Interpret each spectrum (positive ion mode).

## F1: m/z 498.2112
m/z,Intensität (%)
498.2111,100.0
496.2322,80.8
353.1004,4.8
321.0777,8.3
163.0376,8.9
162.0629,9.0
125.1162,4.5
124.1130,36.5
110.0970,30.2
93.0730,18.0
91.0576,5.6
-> By mass alone: 110.0970 C7H12N+. Retention time: 3.3 min.

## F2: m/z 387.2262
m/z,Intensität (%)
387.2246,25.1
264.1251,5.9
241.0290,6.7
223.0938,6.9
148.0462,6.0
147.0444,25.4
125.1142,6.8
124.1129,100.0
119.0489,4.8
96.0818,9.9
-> By mass alone: 96.0818 C6H10N+. Retention time: 2.8 min.

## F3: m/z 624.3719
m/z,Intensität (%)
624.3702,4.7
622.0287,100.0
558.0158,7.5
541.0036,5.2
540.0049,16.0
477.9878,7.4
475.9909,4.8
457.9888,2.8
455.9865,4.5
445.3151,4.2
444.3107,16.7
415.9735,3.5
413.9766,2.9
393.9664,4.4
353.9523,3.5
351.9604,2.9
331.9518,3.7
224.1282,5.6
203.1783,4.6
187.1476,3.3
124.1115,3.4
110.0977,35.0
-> Neutral losses: C6H12O6 to 444.3107. By mass alone: 110.0977 C7H12N+. Retention time: 3.2 min.

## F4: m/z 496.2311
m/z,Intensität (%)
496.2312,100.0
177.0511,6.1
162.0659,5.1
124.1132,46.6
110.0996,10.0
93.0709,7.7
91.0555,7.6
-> By mass alone: 93.0709 C7H9+, 91.0555 C7H7+. Possible markers: 91.0555 (benzyl or tropylium). Retention time: 3.3 min.

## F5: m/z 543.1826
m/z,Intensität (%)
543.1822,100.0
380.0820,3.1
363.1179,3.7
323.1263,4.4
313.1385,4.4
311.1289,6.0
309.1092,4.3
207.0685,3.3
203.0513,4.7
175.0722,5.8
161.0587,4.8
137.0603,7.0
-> Tentative composition C26H32NaO11+. Retention time: 3.0 min.
Possible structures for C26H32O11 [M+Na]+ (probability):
  COc1cc(C2Oc3c(OC)cc(C=CCO)cc3C2COC2OC(CO)C(O)C(O)C2O)ccc1O, p=0.16
  none of these, p=0.84
Annotated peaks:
  137.0603 = C8H9O2+
  161.0587 = C10H9O2+
  175.0722 = C9H12NaO2+
  203.0513 = C6H12NaO6+
  309.1092 = C17H18NaO4+
  311.1289 = C19H19O4+
  313.1385 = C17H22NaO4+
  363.1179 = C20H20NaO5+
  543.1822 = C26H32NaO11+ precursor

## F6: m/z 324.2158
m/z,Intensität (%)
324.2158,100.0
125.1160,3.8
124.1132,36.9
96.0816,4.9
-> Tentative composition C18H30NO4+. Retention time: 3.1 min.
Possible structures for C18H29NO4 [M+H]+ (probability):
  CC=C(C)C(=O)OC(C)C(C)C(=O)OC1CC2CCC(C1)N2C (in silico), p=0.13
  none of these, p=0.87
Annotated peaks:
  96.0816 = C6H10N+
  324.2158 = C18H30NO4+ precursor

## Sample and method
Source: Capsicum annuum
MS platform: maXis
Study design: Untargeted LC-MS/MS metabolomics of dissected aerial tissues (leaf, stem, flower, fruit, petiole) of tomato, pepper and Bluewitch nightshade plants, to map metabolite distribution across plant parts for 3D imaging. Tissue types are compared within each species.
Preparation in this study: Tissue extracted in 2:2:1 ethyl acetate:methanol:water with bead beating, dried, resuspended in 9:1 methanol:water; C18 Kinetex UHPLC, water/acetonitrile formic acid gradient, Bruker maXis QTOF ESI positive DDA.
Sample metadata: material: stem; method: maXis QTOF, C18, positive mode
Title: 3D Nightshade MaXis
